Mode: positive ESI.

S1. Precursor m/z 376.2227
376.222 100 C20H30N3O4+ (precursor)
174.127 42 C12H16N+
263.140 42
231.148 16 C14H19N2O+
259.144 14 C15H19N2O2+
217.135 10 C13H17N2O+
264.140 7
175.125 5
118.062 4
260.147 4
232.158 3
218.134 3
231.112 3 C13H15N2O2+
233.127 3 C13H17N2O2+
263.078 2
116.069 2 C5H10NO2+
106.062 2
86.097 2 C5H12N+
ID: Tentative composition C20H30N3O4+. Class: Carboxylic acids and derivatives. Confidence 0.88. Retention time: 3.8 min.

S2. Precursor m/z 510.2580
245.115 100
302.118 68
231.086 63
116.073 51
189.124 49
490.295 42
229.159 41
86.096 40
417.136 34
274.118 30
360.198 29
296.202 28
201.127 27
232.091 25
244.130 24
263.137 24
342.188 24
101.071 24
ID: By mass alone: 101.071 C4H9N2O+, 86.096 C5H12N+. Formula: undetermined. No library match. Retention time: 3.8 min.

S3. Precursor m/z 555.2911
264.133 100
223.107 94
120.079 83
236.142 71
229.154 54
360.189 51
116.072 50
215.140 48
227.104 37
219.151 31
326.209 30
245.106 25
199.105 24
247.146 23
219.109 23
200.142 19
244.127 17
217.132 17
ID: By mass alone: 116.072 C5H10NO2+. Formula: undetermined. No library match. Retention time: 3.9 min.

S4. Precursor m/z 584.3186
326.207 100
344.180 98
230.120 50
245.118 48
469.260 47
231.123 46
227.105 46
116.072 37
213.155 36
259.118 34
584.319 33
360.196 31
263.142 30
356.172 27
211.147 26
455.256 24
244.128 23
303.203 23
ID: By mass alone: 116.072 C5H10NO2+. Formula: undetermined. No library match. Retention time: 4.0 min.

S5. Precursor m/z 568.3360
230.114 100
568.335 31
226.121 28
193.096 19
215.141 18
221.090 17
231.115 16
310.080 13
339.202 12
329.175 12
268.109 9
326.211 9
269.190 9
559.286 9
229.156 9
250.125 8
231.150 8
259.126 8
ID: Formula candidates: C30H51NO7P+ 0.12. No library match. Retention time: 4.3 min.

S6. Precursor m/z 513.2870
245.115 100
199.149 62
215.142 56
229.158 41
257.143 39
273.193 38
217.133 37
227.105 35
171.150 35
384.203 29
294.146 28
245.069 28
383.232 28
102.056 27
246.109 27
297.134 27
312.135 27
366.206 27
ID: By mass alone: 102.056 C4H8NO2+. Formula: undetermined. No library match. Retention time: 4.3 min.

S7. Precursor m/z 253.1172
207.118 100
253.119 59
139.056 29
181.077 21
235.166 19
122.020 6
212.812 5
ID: Tentative composition C12H17N2O4+. This scan alone may not settle the call. Some main peaks are unassigned, so the spectrum may be mixed. Retention time: 4.3 min.

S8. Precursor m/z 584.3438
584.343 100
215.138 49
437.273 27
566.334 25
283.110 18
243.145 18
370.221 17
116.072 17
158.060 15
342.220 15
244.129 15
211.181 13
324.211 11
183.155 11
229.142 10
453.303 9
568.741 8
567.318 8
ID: Mass differences fit NH3 to 567.318, H2O to 566.334. By mass alone: 116.072 C5H10NO2+. Formula: undetermined. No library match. Retention time: 4.3 min.

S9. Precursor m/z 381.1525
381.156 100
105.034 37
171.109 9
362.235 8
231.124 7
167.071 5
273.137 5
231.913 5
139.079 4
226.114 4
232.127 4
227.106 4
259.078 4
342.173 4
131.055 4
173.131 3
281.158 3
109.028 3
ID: Formula: undetermined. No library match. Retention time: 4.5 min.

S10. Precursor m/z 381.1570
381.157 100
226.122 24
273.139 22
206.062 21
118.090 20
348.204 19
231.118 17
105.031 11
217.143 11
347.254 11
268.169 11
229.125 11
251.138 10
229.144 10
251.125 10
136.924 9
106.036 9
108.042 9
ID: Formula: undetermined. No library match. Retention time: 4.5 min.

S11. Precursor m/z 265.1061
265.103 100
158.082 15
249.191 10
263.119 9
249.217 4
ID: Tentative composition C12H18NaO5+. This ion alone may not settle the call. Retention time: 4.6 min.

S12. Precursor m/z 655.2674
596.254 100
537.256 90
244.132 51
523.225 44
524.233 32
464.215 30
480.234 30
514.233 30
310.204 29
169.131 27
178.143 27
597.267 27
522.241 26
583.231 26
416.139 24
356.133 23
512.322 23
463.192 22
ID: Mass differences fit C5H8O4 to 523.225. Formula: undetermined. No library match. Retention time: 4.6 min.

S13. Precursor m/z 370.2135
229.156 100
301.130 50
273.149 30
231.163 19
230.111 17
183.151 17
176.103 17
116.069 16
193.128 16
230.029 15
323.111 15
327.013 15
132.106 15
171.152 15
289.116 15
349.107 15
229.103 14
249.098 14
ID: By mass alone: 116.069 C5H10NO2+. Formula: undetermined. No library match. Retention time: 4.8 min.

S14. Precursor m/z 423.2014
280.148 100
308.135 86 C18H18N3O2+
213.067 41 C12H9N2O2+
309.125 28
345.047 25
86.093 21
204.114 20
421.165 18
168.064 18 C8H10NO3+
195.055 18 C12H7N2O+
130.051 17 C5H8NO3+
421.285 17
167.058 17
281.149 17 C14H21N2O4+
354.242 17
230.192 16
172.131 16
185.064 15
ID: C23H27N4O4+; most likely C23H26N4O4 as [M+H]+. No structure assigned. Class: Carboxylic acids and derivatives. This scan alone may not settle the call. Confidence 0.90. Retention time: 5.1 min.
Structure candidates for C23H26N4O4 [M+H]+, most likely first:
CCC(C)C(NC(=O)c1cc2c(cn1)[nH]c1ccccc12)C(=O)N1CCCC1C(=O)O (0.17)
CC(C)CC(NC(=O)c1cc2c(cn1)[nH]c1ccccc12)C(=O)N1CCCC1C(=O)O (0.13)
something else (0.70)

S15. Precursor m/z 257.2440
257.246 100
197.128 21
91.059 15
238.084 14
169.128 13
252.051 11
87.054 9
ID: Tentative composition C16H33O2+. This scan alone may not settle the call. Retention time: 5.3 min.

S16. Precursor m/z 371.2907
371.291 100 C20H39N2O4+ (precursor)
175.109 66 C7H15N2O3+
112.076 22 C6H10NO+
353.281 10 C20H37N2O3+ (loss of H2O)
129.107 8
115.089 5
229.108 5
177.097 5
116.068 4
116.046 4
113.076 4
325.968 4
130.959 4
147.047 4
353.159 3
369.303 3
157.068 3
311.276 3
ID: Tentative composition C20H39N2O4+. This scan alone may not settle the call. Confidence 0.81. Retention time: 5.4 min.

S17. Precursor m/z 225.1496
225.147 100 C13H21O3+ (precursor)
111.115 17 C8H15+
141.938 11
151.075 11 C9H11O2+ (loss of C4H10O)
ID: Tentative composition C13H21O3+. This scan alone may not settle the call. Confidence 0.79. Retention time: 5.7 min.
Structure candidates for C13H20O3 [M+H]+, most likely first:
2-(cyclohex-3-en-1-ylmethoxy)ethyl 2-methylprop-2-enoate, C=C(C)C(=O)OCCOCC1CC=CCC1 (0.10)
something else (0.90)

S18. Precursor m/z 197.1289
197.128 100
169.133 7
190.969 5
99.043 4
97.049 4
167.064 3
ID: Tentative composition C10H17N2O2+. This scan alone may not settle the call. Retention time: 5.7 min.

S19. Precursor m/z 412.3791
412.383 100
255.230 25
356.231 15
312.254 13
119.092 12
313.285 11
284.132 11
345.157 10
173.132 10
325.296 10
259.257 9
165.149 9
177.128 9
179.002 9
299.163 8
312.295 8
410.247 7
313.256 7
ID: Ion formula C25H50NO3+; adduct and structure open. This scan alone may not settle the call. Retention time: 6.0 min.

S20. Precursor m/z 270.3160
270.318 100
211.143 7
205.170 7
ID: Tentative composition C18H40N+. This scan alone may not settle the call. Retention time: 6.5 min.

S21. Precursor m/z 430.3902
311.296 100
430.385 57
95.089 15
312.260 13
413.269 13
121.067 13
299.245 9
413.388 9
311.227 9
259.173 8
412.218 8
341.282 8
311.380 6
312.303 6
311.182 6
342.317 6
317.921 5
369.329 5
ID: Formula candidates: C25H52NO4+ 0.37. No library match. Retention time: 6.7 min.

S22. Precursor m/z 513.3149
341.305 100 C21H41O3+
477.299 19 C24H46O7P+ (loss of 2 H2O)
342.305 15
477.258 3
496.310 3
154.984 3
155.000 3
513.322 3 C24H50O9P+ (precursor)
229.053 3
285.280 2
267.270 2
495.257 2
341.232 2
343.253 2
382.863 2
317.089 2
247.058 2
182.081 2
ID: Likely the lipid LPG 18:0 (C24H49O9P, [M+H]+). Confidence 0.73. Retention time: 6.8 min.

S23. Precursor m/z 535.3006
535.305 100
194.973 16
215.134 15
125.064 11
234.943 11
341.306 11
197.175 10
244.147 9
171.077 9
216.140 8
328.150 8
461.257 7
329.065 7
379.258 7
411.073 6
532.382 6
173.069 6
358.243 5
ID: Tentative composition C24H49NaO9P+. This scan alone may not settle the call. Retention time: 6.8 min.

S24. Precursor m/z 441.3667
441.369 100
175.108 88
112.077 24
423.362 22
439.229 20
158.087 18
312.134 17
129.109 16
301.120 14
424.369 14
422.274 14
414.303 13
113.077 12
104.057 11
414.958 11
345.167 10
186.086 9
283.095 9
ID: Ion formula C25H49N2O4+; adduct and structure open. This scan alone may not settle the call. Retention time: 7.0 min.

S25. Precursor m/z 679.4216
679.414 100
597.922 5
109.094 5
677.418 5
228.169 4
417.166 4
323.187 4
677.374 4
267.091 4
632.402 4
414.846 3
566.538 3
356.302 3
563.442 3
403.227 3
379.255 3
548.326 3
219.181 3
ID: Ion formula C39H60NaO8+; adduct and structure open. This ion alone may not settle the call. Retention time: 7.4 min.

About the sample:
Source: Staphylococcus epidermidis
MS platform: maXis
Study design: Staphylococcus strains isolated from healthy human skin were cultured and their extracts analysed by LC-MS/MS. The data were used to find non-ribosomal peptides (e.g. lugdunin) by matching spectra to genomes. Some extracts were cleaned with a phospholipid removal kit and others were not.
Sample: setting: healthy human skin isolate; extract: methanol; medium: Tryptic Soy Broth; material: bacterial culture supernatant extract
Data set: Staphylococcus healthy skin isolates
